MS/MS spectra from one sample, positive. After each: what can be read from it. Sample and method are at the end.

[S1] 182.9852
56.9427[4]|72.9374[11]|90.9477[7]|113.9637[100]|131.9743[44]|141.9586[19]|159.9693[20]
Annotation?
Reads as inorganic or metal-containing ion. Retention 2.1 min.

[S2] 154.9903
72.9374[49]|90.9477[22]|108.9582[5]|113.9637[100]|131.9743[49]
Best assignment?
Reads as inorganic or metal-containing ion. Retention 1.9 min.

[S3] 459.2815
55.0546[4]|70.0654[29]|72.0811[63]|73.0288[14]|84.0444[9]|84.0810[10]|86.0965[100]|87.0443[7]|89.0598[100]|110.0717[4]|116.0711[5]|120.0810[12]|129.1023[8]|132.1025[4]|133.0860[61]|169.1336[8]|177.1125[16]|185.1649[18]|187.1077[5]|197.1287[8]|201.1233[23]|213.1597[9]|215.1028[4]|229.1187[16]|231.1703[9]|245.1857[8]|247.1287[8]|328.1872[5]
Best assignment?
Small ions: 133.0860 C6H13O3+, 120.0810 C8H10N+, 89.0598 C4H9O2+, 87.0443 C4H7O2+, 86.0965 C5H12N+, 84.0810 C5H10N+, 84.0444 C4H6NO+, 73.0288 C3H5O2+, 72.0811 C4H10N+, 70.0654 C4H8N+. Often a marker: 133.0860 (polyethylene glycol unit), 89.0598 (polyethylene glycol unit), 86.0965 (leucine or isoleucine immonium); isomers are possible. Retention 2.2 min.

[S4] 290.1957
56.0500[16] "C3H6N+"|67.0546[3]|69.0704[7] "C5H9+"|71.0497[2]|81.0699[3]|85.1012[3]|86.0601[3]|93.0700[11] "C7H9+"|95.0855[31] "C7H11+"|104.0706[100] "C4H10NO2+"|107.0853[2]|109.1013[7] "C8H13+"|110.0708[2]|111.0805[2]|113.0961[18] "C7H13O+"|116.0705[13] "C5H10NO2+"|121.1012[15] "C9H13+"|130.0650[2]|134.0810[31] "C5H12NO3+"|137.0597[2]|139.1118[2]|152.0568[29]|154.1232[7] "C9H16NO+"|157.1228[12] "C9H17O2+"|186.1270[3]|256.9410[6]|263.1363[4]|290.1960[73] "precursor"
Best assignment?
Best ion formula, uncertain: C14H28NO5+. This scan alone may not settle the call. Retention 2.2 min.

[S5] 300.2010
70.0655[3]|72.0809[2]|86.0965[6]|87.0441[8] "C4H7O2+"|89.0598[100] "C4H9O2+"|90.0631[2]|116.0703[5]|120.0808[2]|133.0860[54] "C6H13O3+"|177.1124[15]|185.0712[42]|186.0736[2]|213.0659[68]|214.0685[5]|254.0937[3]|282.0866[6]|283.1747[39] "C12H27O7+ (NH3 lost)"|284.1777[3]
Which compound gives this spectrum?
Tentatively Hexaethylene glycol, OCCOCCOCCOCCOCCOCCO (C12H26O7, [M+NH4]+). Retention 2.2 min.
Chance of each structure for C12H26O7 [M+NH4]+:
  Hexaethylene glycol, OCCOCCOCCOCCOCCOCCO: 58%
  something else: 42%

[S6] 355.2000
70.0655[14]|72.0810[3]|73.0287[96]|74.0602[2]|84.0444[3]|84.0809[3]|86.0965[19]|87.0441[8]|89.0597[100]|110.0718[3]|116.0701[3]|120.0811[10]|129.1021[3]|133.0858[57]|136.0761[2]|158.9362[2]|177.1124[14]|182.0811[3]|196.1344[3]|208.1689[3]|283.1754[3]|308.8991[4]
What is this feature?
Small ions: 120.0811 C8H10N+, 89.0597 C4H9O2+, 87.0441 C4H7O2+, 86.0965 C5H12N+, 73.0287 C3H5O2+, 70.0655 C4H8N+. Often a marker: 89.0597 (polyethylene glycol unit), 86.0965 (leucine or isoleucine immonium); isomers are possible. Retention 2.2 min.

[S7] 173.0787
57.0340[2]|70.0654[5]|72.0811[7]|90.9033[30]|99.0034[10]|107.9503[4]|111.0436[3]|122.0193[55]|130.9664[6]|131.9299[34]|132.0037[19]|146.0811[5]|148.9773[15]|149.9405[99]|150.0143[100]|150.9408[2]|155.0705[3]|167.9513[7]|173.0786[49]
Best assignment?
Best ion formula, uncertain: C6H14NaO4+. This scan alone may not settle the call. Some main peaks are unassigned, so the spectrum may be mixed. Retention 2.1 min.

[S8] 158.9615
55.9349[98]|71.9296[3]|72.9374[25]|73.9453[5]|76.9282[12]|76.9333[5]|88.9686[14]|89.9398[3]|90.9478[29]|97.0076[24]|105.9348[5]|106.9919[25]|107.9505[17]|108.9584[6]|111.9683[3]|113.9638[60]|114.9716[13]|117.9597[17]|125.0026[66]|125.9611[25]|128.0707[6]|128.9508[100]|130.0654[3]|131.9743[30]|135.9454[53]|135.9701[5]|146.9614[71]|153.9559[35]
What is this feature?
Reads as inorganic or metal-containing ion. Retention 2.0 min.

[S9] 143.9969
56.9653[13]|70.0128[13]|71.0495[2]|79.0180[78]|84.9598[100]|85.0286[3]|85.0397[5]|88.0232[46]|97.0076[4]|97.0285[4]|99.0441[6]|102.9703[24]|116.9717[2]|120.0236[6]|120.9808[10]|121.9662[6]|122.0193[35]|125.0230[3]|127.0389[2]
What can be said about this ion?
Small ions: 79.0180 C5H3O+. Retention 2.1 min.

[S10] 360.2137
70.0654[7] "C4H8N+"|72.0810[3]|84.0810[3]|86.0965[100] "C5H12N+"|87.0999[2]|88.0393[4]|120.0808[7] "C8H10N+"|129.1021[3]|132.1019[12] "C6H14NO2+"|141.1023[4] "C7H13N2O+"|156.1019[5] "C8H14NO2+"|183.1129[14] "C9H15N2O2+"|187.1078[2]|200.1392[2]|201.1234[60] "C9H17N2O3+"|202.1267[3]|212.0927[3]|229.1184[25] "C10H17N2O4+"|247.1287[10] "C10H19N2O5+"
Which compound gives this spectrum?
Tentatively Leu-Asp-Ile, CCC(C)C(NC(=O)C(CC(=O)O)NC(=O)C(N)CC(C)C)C(=O)O or a related isomer (C16H29N3O6, [M+H]+). Retention 2.0 min.
Chance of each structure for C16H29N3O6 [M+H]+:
  Ile-Asp-Ile, CCC(C)C(N)C(=O)NC(CC(=O)O)C(=O)NC(C(=O)O)C(C)CC: 13%
  Leu-Asp-Ile, CCC(C)C(NC(=O)C(CC(=O)O)NC(=O)C(N)CC(C)C)C(=O)O: 8%
  Ile-Asp-Leu, CCC(C)C(N)C(=O)NC(CC(=O)O)C(=O)NC(CC(C)C)C(=O)O: 6%
  Leu-Asp-Leu, CC(C)CC(N)C(=O)NC(CC(=O)O)C(=O)NC(CC(C)C)C(=O)O: 6%
  something else: 67%

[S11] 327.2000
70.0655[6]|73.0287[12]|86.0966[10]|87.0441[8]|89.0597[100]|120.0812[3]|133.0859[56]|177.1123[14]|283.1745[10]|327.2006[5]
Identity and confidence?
Small ions: 89.0597 C4H9O2+, 87.0441 C4H7O2+, 86.0966 C5H12N+, 73.0287 C3H5O2+, 70.0655 C4H8N+. Often a marker: 89.0597 (polyethylene glycol unit); isomers are possible. Retention 2.1 min.

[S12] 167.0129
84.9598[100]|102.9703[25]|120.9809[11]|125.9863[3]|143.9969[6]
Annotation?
Reads as inorganic or metal-containing ion. Retention 2.0 min.

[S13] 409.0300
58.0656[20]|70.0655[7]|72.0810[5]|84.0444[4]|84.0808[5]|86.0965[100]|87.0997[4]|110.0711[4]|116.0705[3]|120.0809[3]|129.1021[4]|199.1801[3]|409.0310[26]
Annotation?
Candidate ion formulas, none certain: C11H15N4O9P2+ (score 0.67, explains 91%). If right, neutral C11H14N4O9P2, [M+H]+. If C11H15N4O9P2+: fragments: 86.0965 C5H12N+, 84.0808 C5H10N+, 72.0810 C4H10N+, 70.0655 C4H8N+, 58.0656 C3H8N+. Retention 1.9 min.

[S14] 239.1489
73.0287[11] "C3H5O2+"|87.0441[5] "C4H7O2+"|89.0597[100] "C4H9O2+ from *CCOCCO"|90.0632[2]|107.0701[3]|133.0859[38] "C6H13O3+ from *CCOCCOCCO"|151.0966[4]|177.1122[3]|194.1175[3]|195.1228[8] "C8H19O5+ (C2H4O lost)"|239.1492[7] "precursor"
Best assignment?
[M+H]+ of C10H22O6, probably pentaethylene glycol, OCCOCCOCCOCCOCCO. Class: Organooxygen compounds. Retention 2.1 min.
Chance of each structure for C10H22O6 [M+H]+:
  pentaethylene glycol, OCCOCCOCCOCCOCCO: 88%
  something else: 12%

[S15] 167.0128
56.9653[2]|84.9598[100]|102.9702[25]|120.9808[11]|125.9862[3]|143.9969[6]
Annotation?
Reads as inorganic or metal-containing ion. Retention 2.2 min.

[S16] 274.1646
56.0499[4] "C3H6N+"|58.0655[3]|84.0809[3]|86.0602[11] "C4H8NO+"|86.0963[3]|104.0704[3]|116.0706[100] "C5H10NO2+"|120.0807[3]|130.0862[3]|212.1642[2]|232.9277[6]|250.9387[3]|256.1530[2]|274.1646[61] "precursor"
Best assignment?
Likely formula C13H23NO5 ([M+H]+, ion C13H24NO5+). This scan alone may not settle the call. Retention 2.0 min.

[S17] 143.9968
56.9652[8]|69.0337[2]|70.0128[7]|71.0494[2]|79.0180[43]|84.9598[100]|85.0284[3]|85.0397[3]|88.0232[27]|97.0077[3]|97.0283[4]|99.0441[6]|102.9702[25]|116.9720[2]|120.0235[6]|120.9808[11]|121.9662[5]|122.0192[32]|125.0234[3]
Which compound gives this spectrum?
Reads as inorganic or metal-containing ion. This scan alone may not settle the call. Retention 2.0 min.

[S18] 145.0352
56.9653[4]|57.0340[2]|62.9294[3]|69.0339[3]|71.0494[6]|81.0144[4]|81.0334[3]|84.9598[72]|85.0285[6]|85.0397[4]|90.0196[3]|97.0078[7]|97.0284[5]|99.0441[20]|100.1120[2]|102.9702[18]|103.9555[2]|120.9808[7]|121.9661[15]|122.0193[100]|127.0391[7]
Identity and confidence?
Small ions: 85.0285 C4H5O2+. Retention 2.2 min.

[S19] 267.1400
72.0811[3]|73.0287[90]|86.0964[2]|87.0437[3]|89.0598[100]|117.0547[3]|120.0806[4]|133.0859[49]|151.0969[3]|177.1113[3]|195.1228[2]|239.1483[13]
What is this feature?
Small ions: 89.0598 C4H9O2+, 73.0287 C3H5O2+. Often a marker: 89.0598 (polyethylene glycol unit); isomers are possible. Retention 2.1 min.

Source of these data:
Source given for the study: environmental samples
Mass spectrometer: Q Exactive
Preparation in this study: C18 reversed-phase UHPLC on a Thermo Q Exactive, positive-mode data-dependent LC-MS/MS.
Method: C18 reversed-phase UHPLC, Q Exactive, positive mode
Dataset: EMP 500 Metabolomics
